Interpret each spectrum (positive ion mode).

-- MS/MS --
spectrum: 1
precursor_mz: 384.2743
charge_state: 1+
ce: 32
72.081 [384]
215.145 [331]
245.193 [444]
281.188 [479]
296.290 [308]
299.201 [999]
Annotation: Tentative composition C21H38NO5+. Retention 770 s.

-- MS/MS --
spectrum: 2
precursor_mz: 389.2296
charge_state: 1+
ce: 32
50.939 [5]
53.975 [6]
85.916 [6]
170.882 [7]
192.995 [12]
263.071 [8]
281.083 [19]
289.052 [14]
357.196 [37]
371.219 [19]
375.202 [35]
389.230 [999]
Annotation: Composition C21H34NaO5+; not identified further. This scan alone may not settle the call. Retention 771 s.

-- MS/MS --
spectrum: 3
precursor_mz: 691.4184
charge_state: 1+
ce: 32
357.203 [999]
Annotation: Tentative composition C40H60NaO8+. This scan alone may not settle the call. Estimated probability 0.84. Retention 771 s.
Peak assignments: 357.203 C20H30NaO4+

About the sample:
Species: Homo sapiens
MS platform: Thermo Q Exactive HF-X Orbitrap
Preparation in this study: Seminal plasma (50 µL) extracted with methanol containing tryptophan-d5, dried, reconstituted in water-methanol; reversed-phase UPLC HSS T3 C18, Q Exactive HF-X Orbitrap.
Birth outcome: Live birth
Clinical group: normal semen quality
Material: seminal plasma
This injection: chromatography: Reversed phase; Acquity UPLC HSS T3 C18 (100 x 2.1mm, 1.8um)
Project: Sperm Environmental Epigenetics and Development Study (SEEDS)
